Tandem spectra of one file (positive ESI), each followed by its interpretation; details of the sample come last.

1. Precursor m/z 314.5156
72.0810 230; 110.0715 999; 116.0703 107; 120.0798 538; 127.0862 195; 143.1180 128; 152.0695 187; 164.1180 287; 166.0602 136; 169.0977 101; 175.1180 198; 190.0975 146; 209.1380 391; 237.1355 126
By mass alone: 72.0810 C4H10N+. It comes off at 207 s.

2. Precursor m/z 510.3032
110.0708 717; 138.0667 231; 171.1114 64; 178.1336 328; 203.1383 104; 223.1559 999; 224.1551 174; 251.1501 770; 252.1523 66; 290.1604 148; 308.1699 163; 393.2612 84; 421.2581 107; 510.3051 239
Tentatively CC(C)CC(NC(=O)CNC(=O)C(CC(C)C)NC(=O)C(N)Cc1cnc[nH]1)C(=O)NC(C)C(=O)O or a related isomer (C23H39N7O6, [M+H]+). Likely class: Polypeptides. It comes off at 191 s.
Annotated peaks: 110.0708: C5H8N3+; 138.0667: C6H8N3O+; 178.1336: C10H16N3+; 203.1383: C9H19N2O3+; 224.1551: C17H20+•; 251.1501: C12H19N4O2+; 393.2612: C19H33N6O3+; 510.3051: precursor
Chance of each structure for C23H39N7O6 [M+H]+: CC(C)CC(NC(=O)CNC(=O)C(CC(C)C)NC(=O)C(N)Cc1cnc[nH]1)C(=O)NC(C)C(=O)O (32%); CCC(C)C(NC(=O)C(N)Cc1cnc[nH]1)C(=O)NCC(=O)NC(CC(C)C)C(=O)NC(C)C(=O)O (in silico) (3%); other (65%)

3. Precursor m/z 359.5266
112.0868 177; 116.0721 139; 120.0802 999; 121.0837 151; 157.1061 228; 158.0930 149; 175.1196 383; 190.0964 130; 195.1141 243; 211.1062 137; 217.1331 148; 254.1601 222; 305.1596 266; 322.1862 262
By mass alone: 120.0802 C8H10N+, 112.0868 C5H10N3+. Possible markers: 120.0802 (phenylalanine immonium). It comes off at 213 s.

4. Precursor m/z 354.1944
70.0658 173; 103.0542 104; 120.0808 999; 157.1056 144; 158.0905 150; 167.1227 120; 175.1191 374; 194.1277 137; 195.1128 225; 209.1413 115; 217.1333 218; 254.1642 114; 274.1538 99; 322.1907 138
By mass alone: 120.0808 C8H10N+, 103.0542 C8H7+. Possible markers: 120.0808 (phenylalanine immonium). It comes off at 218 s.

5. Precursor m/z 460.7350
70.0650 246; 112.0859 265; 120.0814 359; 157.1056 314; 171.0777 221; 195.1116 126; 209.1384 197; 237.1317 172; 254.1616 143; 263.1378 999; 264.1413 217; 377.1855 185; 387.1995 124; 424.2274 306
By mass alone: 70.0650 C4H8N+. Possible markers: 70.0650 (proline immonium). It comes off at 232 s.

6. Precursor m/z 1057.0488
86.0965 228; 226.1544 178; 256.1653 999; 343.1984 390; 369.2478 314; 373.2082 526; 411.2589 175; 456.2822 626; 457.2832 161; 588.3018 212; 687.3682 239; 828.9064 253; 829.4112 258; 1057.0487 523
By mass alone: 86.0965 C5H12N+. Possible markers: 86.0965 (leucine or isoleucine immonium). It comes off at 245 s.

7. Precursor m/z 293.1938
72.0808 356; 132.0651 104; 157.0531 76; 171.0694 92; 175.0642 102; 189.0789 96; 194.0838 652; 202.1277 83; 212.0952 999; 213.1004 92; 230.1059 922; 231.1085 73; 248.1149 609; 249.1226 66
By mass alone: 72.0808 C4H10N+. It comes off at 252 s.

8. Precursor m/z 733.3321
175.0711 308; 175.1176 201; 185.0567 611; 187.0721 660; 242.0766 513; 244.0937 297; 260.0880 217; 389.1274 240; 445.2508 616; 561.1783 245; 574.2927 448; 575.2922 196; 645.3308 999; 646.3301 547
No annotation. It comes off at 224 s.

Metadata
Source: Homo sapiens
MS platform: maXis
Preparation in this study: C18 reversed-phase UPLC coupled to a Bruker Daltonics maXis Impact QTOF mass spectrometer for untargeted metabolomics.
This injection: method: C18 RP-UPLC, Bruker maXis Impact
Study: ONR Fecal match - ONR Plasma match
Keywords: human feces, human plasma
